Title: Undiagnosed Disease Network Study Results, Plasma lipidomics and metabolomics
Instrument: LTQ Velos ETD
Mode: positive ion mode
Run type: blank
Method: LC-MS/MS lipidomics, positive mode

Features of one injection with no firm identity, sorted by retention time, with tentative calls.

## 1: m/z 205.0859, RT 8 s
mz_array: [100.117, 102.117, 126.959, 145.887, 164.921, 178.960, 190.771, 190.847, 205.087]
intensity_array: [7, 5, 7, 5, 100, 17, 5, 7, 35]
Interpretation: Reads as inorganic or metal-containing ion. A better scan would help confirm this.

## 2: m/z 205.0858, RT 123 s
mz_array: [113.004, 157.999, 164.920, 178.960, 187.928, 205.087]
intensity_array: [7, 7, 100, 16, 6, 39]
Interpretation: Ion formula probably C12H13O3+.

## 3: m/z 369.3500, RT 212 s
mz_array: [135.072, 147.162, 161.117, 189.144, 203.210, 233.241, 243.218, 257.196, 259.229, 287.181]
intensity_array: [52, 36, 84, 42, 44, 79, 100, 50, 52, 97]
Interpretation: Ion formula probably C27H45+. A better scan would help confirm this. Much of the strong signal is not assigned to this ion.

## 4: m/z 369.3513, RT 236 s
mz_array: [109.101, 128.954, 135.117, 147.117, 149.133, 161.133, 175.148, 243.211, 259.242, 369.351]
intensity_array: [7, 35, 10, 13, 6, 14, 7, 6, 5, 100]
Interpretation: [M+H-H2O]+ of C27H46O; best candidate, uncertain: Cholesterol, CC(C)CCCC(C)C1CCC2C3CC=C4CC(O)CCC4(C)C3CCC12C. Likely class: Steroids and steroid derivatives.
Ranked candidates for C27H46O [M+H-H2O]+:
  Cholesterol, CC(C)CCCC(C)C1CCC2C3CC=C4CC(O)CCC4(C)C3CCC12C (0.60)
  something else (0.40)
Fragment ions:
  109.101 = C8H13+
  135.117 = C10H15+
  147.117 = C11H15+
  149.133 = C11H17+
  161.133 = C12H17+
  175.148 = C13H19+
  243.211 = C18H27+
  259.242 = C19H31+
  369.351 = C27H45+ (precursor)

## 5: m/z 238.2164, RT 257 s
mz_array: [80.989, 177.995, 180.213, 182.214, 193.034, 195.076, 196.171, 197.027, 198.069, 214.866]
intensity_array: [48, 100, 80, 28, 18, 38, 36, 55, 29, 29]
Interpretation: The ion is C15H28NO+. A better scan would help confirm this. Much of the strong signal is not assigned to this ion.

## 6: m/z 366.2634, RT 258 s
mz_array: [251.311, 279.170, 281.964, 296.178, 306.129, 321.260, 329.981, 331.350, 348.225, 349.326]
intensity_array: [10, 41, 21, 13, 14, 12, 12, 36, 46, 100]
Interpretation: Ion formula probably C21H36NO4+. Much of the strong signal is not assigned to this ion.

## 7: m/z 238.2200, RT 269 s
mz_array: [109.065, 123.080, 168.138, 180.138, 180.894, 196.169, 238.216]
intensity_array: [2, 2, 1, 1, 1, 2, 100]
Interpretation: Formula: undetermined. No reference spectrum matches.

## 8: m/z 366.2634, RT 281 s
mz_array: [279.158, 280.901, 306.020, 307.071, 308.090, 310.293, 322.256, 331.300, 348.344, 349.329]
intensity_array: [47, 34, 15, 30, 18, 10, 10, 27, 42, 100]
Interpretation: Ion formula probably C21H36NO4+. Much of the strong signal is not assigned to this ion.

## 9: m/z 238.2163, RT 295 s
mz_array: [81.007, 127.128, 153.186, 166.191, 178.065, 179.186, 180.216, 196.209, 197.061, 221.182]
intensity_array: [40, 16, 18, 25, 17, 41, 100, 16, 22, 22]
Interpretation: The ion is C15H28NO+. A better scan would help confirm this. Much of the strong signal is not assigned to this ion.

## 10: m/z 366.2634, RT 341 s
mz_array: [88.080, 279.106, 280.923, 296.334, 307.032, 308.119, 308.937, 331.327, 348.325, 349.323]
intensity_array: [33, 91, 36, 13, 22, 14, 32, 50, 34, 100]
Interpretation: Ion formula probably C21H36NO4+. Much of the strong signal is not assigned to this ion.

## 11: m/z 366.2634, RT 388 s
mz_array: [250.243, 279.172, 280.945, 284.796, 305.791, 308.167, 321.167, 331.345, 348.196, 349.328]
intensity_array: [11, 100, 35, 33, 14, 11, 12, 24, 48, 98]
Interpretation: Ion formula probably C21H36NO4+. Much of the strong signal is not assigned to this ion.

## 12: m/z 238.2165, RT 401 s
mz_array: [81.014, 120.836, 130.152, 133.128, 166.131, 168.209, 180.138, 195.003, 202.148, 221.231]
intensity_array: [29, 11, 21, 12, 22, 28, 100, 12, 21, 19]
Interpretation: Ion formula probably C15H28NO+. Much of the strong signal is not assigned to this ion.

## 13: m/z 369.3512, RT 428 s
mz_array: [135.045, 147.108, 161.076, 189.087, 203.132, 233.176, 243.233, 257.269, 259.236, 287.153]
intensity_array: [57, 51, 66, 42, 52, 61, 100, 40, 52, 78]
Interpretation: The ion is C27H45+. A better scan would help confirm this. Much of the strong signal is not assigned to this ion.

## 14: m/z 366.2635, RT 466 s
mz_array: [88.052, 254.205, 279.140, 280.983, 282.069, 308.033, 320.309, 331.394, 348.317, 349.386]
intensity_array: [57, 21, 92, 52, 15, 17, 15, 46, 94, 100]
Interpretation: Ion formula probably C21H36NO4+. Much of the strong signal is not assigned to this ion.

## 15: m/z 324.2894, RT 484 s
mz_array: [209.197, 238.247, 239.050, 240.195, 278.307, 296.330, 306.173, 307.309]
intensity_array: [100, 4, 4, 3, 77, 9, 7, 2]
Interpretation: The ion is C20H38NO2+. Much of the strong signal is not assigned to this ion.

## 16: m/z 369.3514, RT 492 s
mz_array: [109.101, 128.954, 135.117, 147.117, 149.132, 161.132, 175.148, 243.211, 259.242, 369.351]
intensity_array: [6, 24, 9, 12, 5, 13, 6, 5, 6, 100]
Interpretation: [M+H-H2O]+ of C27H46O; best candidate, uncertain: Cholesterol, CC(C)CCCC(C)C1CCC2C3CC=C4CC(O)CCC4(C)C3CCC12C. Likely class: Steroids and steroid derivatives.
Ranked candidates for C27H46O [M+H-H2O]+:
  Cholesterol, CC(C)CCCC(C)C1CCC2C3CC=C4CC(O)CCC4(C)C3CCC12C (0.60)
  something else (0.40)
Fragment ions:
  109.101 = C8H13+
  135.117 = C10H15+
  147.117 = C11H15+
  149.132 = C11H17+
  161.132 = C12H17+
  175.148 = C13H19+
  243.211 = C18H27+
  259.242 = C19H31+
  369.351 = C27H45+ (precursor)

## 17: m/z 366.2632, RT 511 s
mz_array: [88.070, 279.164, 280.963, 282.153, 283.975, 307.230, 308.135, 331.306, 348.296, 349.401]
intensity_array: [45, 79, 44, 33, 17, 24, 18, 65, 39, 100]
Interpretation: Ion formula probably C21H36NO4+. A better scan would help confirm this. Much of the strong signal is not assigned to this ion.

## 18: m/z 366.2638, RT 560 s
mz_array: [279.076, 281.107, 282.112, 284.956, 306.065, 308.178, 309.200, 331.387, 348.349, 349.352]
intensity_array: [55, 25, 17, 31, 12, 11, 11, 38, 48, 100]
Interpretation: Ion formula probably C21H36NO4+. Much of the strong signal is not assigned to this ion.

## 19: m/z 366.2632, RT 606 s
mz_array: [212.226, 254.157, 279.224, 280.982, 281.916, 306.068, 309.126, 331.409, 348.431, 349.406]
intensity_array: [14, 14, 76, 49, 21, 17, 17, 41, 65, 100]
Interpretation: Ion formula probably C21H36NO4+. A better scan would help confirm this. Much of the strong signal is not assigned to this ion.

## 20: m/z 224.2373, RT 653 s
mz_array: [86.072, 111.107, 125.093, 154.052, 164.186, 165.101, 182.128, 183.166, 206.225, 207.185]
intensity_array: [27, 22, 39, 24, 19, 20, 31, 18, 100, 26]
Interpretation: Formula: undetermined. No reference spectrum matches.

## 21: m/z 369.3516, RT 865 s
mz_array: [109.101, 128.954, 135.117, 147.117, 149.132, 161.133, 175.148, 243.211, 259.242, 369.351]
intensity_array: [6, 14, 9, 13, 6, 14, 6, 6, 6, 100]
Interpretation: [M+H-H2O]+ of C27H46O; best candidate, uncertain: Cholesterol, CC(C)CCCC(C)C1CCC2C3CC=C4CC(O)CCC4(C)C3CCC12C. Likely class: Steroids and steroid derivatives.
Ranked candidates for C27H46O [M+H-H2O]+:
  Cholesterol, CC(C)CCCC(C)C1CCC2C3CC=C4CC(O)CCC4(C)C3CCC12C (0.61)
  something else (0.39)
Fragment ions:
  109.101 = C8H13+
  135.117 = C10H15+
  147.117 = C11H15+
  149.132 = C11H17+
  161.133 = C12H17+
  175.148 = C13H19+
  243.211 = C18H27+
  259.242 = C19H31+
  369.351 = C27H45+ (precursor)

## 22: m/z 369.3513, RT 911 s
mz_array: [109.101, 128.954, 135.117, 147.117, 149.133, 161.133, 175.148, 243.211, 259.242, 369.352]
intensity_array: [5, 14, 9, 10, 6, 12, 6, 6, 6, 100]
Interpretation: [M+H-H2O]+ of C27H46O; best candidate, uncertain: Cholesterol, CC(C)CCCC(C)C1CCC2C3CC=C4CC(O)CCC4(C)C3CCC12C. Likely class: Steroids and steroid derivatives.
Ranked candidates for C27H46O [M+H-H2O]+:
  Cholesterol, CC(C)CCCC(C)C1CCC2C3CC=C4CC(O)CCC4(C)C3CCC12C (0.61)
  something else (0.39)
Fragment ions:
  109.101 = C8H13+
  135.117 = C10H15+
  147.117 = C11H15+
  149.133 = C11H17+
  161.133 = C12H17+
  175.148 = C13H19+
  243.211 = C18H27+
  259.242 = C19H31+
  369.352 = C27H45+ (precursor)

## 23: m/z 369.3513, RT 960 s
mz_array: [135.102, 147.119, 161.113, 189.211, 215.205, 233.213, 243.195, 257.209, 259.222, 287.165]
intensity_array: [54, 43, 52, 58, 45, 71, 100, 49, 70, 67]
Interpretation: The ion is C27H45+. A better scan would help confirm this. Much of the strong signal is not assigned to this ion.

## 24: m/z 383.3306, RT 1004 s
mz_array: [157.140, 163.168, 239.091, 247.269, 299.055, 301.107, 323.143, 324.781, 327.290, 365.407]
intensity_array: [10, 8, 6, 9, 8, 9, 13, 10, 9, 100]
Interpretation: Ion formula probably C27H43O+. A better scan would help confirm this. Much of the strong signal is not assigned to this ion.

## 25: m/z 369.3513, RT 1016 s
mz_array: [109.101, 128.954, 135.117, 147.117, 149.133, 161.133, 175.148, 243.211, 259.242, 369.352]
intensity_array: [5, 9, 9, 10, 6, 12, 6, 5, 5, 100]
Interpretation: [M+H-H2O]+ of C27H46O; best candidate, uncertain: Cholesterol, CC(C)CCCC(C)C1CCC2C3CC=C4CC(O)CCC4(C)C3CCC12C. Likely class: Steroids and steroid derivatives.
Ranked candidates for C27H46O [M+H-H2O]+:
  Cholesterol, CC(C)CCCC(C)C1CCC2C3CC=C4CC(O)CCC4(C)C3CCC12C (0.61)
  something else (0.39)
Fragment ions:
  109.101 = C8H13+
  135.117 = C10H15+
  147.117 = C11H15+
  149.133 = C11H17+
  161.133 = C12H17+
  175.148 = C13H19+
  243.211 = C18H27+
  259.242 = C19H31+
  369.352 = C27H45+ (precursor)

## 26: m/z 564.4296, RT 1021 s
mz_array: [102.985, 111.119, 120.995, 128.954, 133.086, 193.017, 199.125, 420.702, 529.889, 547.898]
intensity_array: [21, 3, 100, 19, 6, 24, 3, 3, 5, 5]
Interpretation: C30H62NO6S+; most likely C30H58O6S as [M+NH4]+. No structure assigned.
Ranked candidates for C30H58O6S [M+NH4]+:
  Propanoic acid, 3,3'-sulfonylbis-, didodecyl ester, CCCCCCCCCCCCOC(=O)CCS(=O)(=O)CCC(=O)OCCCCCCCCCCCC (0.46)
  something else (0.54)
Fragment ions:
  102.985 = C3H3O2S+
  120.995 = C3H5O3S+
  193.017 = C6H9O5S+

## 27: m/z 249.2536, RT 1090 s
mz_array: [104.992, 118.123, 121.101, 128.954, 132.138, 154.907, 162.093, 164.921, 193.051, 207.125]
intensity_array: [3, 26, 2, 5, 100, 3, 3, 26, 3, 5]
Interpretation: Fragments with one fitting formula: 132.138 C7H18NO+, 118.123 C6H16NO+. Formula: undetermined. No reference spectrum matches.

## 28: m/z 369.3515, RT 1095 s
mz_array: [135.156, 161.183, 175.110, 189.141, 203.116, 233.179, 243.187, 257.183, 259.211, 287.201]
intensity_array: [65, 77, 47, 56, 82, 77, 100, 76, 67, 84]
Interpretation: The ion is C27H45+. A better scan would help confirm this. Much of the strong signal is not assigned to this ion.

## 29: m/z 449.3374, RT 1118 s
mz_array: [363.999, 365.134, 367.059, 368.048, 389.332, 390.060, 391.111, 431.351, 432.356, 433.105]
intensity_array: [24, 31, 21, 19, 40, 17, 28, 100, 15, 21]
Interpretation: Ion formula probably C26H45N2O4+. A better scan would help confirm this. Much of the strong signal is not assigned to this ion.

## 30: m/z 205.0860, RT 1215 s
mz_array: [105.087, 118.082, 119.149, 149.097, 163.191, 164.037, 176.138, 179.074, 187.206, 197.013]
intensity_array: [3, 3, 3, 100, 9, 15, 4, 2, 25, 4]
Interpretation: Ion formula probably C12H13O3+. A better scan would help confirm this.
